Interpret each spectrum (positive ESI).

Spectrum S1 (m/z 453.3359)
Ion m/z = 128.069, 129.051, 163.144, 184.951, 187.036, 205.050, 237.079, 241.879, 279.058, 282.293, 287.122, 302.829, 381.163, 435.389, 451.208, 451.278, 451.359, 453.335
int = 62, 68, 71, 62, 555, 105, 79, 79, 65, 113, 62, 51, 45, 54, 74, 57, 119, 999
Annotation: Ion formula probably C30H45O3+. This scan alone may not settle the call. Retention time: 9.0 min.

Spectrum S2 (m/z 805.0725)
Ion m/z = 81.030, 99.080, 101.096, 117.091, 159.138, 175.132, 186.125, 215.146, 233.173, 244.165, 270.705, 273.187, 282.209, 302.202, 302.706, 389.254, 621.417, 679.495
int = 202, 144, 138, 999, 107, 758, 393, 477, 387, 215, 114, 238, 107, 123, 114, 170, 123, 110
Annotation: Small ions: 159.138 C9H19O2+, 117.091 C6H13O2+, 101.096 C6H13O+. No formula scored well. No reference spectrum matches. Retention time: 8.7 min.

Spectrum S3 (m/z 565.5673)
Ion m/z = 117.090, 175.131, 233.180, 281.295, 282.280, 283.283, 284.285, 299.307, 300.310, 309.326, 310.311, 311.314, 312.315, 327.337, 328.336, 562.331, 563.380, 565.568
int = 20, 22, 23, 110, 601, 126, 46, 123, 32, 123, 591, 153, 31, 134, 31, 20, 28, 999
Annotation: Likely N-[2-(hexadecanoylamino)ethyl]octadecanamide, CCCCCCCCCCCCCCCCCC(=O)NCCNC(=O)CCCCCCCCCCCCCCC or a close isomer (C36H72N2O2, [M+H]+). Class: Fatty Acyls. (p = 0.72). Retention time: 8.9 min.
Candidates for C36H72N2O2 [M+H]+, with the chance of each: 72% N-[2-(hexadecanoylamino)ethyl]octadecanamide, CCCCCCCCCCCCCCCCCC(=O)NCCNC(=O)CCCCCCCCCCCCCCC; 28% something else
Fragment ions: 565.568 C36H73N2O2+ precursor; 327.337 C20H43N2O+; 310.311 C20H40NO+; 309.326 C20H41N2+; 282.280 C18H36NO+; 281.295 C18H37N2+

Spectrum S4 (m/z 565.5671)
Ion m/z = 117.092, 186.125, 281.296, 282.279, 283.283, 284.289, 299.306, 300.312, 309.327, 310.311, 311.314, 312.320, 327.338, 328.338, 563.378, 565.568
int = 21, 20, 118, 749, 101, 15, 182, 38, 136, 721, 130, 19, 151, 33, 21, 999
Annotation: Likely N-[2-(hexadecanoylamino)ethyl]octadecanamide, CCCCCCCCCCCCCCCCCC(=O)NCCNC(=O)CCCCCCCCCCCCCCC or a close isomer (C36H72N2O2, [M+H]+). Class: Fatty Acyls. (p = 0.73). Retention time: 8.9 min.
Candidates for C36H72N2O2 [M+H]+, with the chance of each: 73% N-[2-(hexadecanoylamino)ethyl]octadecanamide, CCCCCCCCCCCCCCCCCC(=O)NCCNC(=O)CCCCCCCCCCCCCCC; 27% something else
Fragment ions: 565.568 C36H73N2O2+ precursor; 327.338 C20H43N2O+; 310.311 C20H40NO+; 309.327 C20H41N2+; 299.306 C18H39N2O+; 282.279 C18H36NO+; 281.296 C18H37N2+

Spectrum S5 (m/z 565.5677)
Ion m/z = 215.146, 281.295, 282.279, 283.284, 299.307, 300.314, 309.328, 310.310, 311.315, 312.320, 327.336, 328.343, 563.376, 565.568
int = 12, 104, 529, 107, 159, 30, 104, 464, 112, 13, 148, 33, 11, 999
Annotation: Likely N-[2-(hexadecanoylamino)ethyl]octadecanamide, CCCCCCCCCCCCCCCCCC(=O)NCCNC(=O)CCCCCCCCCCCCCCC or a close isomer (C36H72N2O2, [M+H]+). Class: Fatty Acyls. (p = 0.73). Retention time: 9.0 min.
Candidates for C36H72N2O2 [M+H]+, with the chance of each: 73% N-[2-(hexadecanoylamino)ethyl]octadecanamide, CCCCCCCCCCCCCCCCCC(=O)NCCNC(=O)CCCCCCCCCCCCCCC; 27% something else
Fragment ions: 565.568 C36H73N2O2+ precursor; 327.336 C20H43N2O+; 310.310 C20H40NO+; 282.279 C18H36NO+; 281.295 C18H37N2+

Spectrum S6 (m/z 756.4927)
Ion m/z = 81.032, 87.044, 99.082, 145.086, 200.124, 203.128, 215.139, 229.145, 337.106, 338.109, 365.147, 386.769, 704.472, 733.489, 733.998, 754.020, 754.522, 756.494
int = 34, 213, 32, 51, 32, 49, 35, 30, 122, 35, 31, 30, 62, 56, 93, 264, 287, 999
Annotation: Small ions: 145.086 C7H13O3+, 87.044 C4H7O2+. No formula scored well. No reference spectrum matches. Retention time: 8.7 min.

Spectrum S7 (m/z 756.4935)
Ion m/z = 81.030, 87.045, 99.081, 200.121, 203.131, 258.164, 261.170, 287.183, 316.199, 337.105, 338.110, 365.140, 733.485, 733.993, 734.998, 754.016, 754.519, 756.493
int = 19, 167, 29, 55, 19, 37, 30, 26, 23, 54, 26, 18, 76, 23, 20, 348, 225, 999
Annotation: Ion formula probably C40H70NO12+. This scan alone may not settle the call. Retention time: 8.7 min.

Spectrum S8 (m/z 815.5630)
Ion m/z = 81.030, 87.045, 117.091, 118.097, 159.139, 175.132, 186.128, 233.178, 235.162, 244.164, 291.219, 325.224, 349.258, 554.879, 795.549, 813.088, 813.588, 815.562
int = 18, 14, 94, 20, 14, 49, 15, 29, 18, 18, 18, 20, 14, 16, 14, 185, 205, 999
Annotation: Small ions: 118.097 C4H12N3O+, 87.045 C4H7O2+. No formula scored well. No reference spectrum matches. Retention time: 8.7 min.

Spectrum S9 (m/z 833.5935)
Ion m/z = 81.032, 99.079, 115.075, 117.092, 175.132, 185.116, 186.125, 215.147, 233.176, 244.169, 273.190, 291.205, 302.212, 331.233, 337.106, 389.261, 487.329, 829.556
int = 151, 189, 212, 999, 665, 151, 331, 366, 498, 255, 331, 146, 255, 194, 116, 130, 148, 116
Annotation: Small ions: 117.092 C6H13O2+. No formula scored well. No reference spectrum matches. Retention time: 8.9 min.

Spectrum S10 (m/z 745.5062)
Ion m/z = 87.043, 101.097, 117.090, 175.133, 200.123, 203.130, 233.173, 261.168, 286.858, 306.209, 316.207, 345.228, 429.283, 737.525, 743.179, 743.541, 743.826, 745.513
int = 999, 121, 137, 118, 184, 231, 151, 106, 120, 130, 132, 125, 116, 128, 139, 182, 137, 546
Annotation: Small ions: 101.097 C6H13O+, 87.043 C4H7O2+. No formula scored well. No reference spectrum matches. Retention time: 8.7 min.

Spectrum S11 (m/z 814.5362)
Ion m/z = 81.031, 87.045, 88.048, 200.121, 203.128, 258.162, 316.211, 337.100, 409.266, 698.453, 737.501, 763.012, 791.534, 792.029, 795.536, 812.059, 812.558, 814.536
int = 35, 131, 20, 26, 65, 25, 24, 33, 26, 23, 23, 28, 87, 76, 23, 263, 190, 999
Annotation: Small ions: 87.045 C4H7O2+. No formula scored well. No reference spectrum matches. Retention time: 9.0 min.

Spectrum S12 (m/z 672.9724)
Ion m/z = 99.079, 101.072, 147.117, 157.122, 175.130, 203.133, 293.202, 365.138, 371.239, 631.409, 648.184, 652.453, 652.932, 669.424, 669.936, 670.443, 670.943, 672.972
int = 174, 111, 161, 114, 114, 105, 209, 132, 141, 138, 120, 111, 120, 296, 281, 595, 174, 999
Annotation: Small ions: 157.122 C9H17O2+, 147.117 C11H15+. No formula scored well. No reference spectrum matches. Retention time: 8.8 min.

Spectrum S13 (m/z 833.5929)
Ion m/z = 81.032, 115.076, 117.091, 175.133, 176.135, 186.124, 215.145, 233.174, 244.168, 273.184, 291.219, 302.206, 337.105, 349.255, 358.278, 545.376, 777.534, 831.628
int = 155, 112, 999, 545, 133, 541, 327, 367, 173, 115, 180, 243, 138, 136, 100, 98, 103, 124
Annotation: Small ions: 115.076 C6H11O2+. No formula scored well. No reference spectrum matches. Retention time: 8.9 min.

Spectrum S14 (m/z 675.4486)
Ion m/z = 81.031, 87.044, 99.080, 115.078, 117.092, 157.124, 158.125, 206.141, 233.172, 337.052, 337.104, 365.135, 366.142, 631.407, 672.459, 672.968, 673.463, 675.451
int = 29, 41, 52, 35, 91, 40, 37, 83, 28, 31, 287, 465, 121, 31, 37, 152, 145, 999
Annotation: Small ions: 87.044 C4H7O2+. No formula scored well. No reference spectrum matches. Retention time: 8.8 min.

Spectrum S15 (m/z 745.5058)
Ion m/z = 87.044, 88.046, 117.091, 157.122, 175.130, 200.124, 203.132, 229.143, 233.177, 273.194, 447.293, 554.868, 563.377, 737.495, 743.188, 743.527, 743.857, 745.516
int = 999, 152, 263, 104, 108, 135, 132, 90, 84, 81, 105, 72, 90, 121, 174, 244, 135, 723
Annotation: Small ions: 157.122 C9H17O2+, 117.091 C6H13O2+, 87.044 C4H7O2+. No formula scored well. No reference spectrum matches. Retention time: 8.8 min.

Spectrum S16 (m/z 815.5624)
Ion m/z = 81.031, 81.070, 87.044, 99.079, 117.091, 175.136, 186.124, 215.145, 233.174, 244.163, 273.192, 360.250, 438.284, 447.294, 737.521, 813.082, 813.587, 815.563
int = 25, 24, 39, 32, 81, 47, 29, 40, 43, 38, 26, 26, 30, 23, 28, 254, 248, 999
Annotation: Ion formula probably C42H82NNaO10P+. What was isolated is the M+1 isotope of that ion. Retention time: 8.7 min.

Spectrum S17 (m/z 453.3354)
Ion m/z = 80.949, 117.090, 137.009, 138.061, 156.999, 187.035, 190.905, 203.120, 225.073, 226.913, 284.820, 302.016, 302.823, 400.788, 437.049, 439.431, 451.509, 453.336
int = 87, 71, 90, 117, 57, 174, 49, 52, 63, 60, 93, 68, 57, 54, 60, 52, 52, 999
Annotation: Ion formula probably C30H45O3+. This scan alone may not settle the call. Retention time: 9.0 min.

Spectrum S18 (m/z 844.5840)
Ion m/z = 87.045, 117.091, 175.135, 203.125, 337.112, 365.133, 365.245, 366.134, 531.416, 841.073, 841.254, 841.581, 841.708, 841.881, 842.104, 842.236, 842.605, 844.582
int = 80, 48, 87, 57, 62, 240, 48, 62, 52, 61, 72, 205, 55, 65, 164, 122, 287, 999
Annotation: Small ions: 117.091 C6H13O2+. No formula scored well. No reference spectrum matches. Retention time: 8.8 min.

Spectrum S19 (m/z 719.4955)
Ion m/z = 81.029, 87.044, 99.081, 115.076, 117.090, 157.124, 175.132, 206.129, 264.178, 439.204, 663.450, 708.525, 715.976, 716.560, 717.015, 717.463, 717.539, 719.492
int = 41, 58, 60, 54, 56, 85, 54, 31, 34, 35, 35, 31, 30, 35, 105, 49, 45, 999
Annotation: Small ions: 115.076 C6H11O2+, 87.044 C4H7O2+. No formula scored well. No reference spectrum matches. Retention time: 8.9 min.

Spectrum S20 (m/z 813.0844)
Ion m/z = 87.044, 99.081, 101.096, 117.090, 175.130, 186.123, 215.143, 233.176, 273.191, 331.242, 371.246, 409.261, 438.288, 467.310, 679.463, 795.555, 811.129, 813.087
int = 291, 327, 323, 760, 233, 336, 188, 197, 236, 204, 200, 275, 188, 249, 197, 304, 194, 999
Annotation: Small ions: 101.096 C6H13O+, 87.044 C4H7O2+. No formula scored well. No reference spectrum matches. Retention time: 8.7 min.

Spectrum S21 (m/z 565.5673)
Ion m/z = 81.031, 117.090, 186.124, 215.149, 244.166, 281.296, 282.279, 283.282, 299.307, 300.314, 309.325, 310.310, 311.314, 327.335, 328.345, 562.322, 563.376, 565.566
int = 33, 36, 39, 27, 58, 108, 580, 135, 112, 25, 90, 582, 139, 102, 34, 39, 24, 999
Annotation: Likely N-[2-(hexadecanoylamino)ethyl]octadecanamide, CCCCCCCCCCCCCCCCCC(=O)NCCNC(=O)CCCCCCCCCCCCCCC or a close isomer (C36H72N2O2, [M+H]+). (p = 0.72). Retention time: 8.9 min.
Candidates for C36H72N2O2 [M+H]+, with the chance of each: 72% N-[2-(hexadecanoylamino)ethyl]octadecanamide, CCCCCCCCCCCCCCCCCC(=O)NCCNC(=O)CCCCCCCCCCCCCCC; 28% something else
Fragment ions: 565.566 C36H73N2O2+ precursor; 327.335 C20H43N2O+; 310.310 C20H40NO+; 309.325 C20H41N2+; 299.307 C18H39N2O+; 282.279 C18H36NO+; 281.296 C18H37N2+; 117.090 C6H13O2+

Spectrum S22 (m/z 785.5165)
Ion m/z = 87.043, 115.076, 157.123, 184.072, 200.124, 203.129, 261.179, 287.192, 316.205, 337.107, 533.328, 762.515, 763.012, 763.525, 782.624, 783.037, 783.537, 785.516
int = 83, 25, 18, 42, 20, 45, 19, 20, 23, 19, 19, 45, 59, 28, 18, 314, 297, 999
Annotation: Small ions: 157.123 C9H17O2+, 115.076 C6H11O2+. No formula scored well. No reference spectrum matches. Retention time: 8.9 min.

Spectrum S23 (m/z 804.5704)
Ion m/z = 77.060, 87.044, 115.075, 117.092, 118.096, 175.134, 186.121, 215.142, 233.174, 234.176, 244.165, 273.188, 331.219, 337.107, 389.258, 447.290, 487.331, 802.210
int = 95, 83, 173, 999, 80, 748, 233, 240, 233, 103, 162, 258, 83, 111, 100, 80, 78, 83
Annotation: Small ions: 87.044 C4H7O2+, 77.060 C3H9O2+. No formula scored well. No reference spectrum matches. Retention time: 8.7 min.

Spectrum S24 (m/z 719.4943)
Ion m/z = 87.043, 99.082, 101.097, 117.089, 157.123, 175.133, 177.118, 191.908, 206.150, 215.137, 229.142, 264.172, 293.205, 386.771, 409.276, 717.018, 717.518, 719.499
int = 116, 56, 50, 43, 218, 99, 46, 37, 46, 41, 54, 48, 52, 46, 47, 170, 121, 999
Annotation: Small ions: 101.097 C6H13O+, 87.043 C4H7O2+. No formula scored well. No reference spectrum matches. Retention time: 8.9 min.

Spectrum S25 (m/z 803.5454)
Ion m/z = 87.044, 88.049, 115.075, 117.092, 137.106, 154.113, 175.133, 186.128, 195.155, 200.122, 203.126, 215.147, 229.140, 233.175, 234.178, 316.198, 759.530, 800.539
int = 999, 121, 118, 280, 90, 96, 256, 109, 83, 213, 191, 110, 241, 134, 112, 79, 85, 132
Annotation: Ion formula probably C48H76NaO8+. This scan alone may not settle the call. (p = 0.75). Retention time: 9.0 min.
Fragment ions: 233.175 C12H25O4+; 229.140 C10H22NaO4+; 175.133 C9H19O3+; 115.075 C6H11O2+; 87.044 C4H7O2+

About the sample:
Mass spectrometer: maXis
Study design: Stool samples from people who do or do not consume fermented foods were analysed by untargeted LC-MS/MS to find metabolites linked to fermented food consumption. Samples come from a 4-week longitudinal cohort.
This injection: run type: blank
Study: Danone fermentation study
Keywords: fecal, fermentation, fermented foods
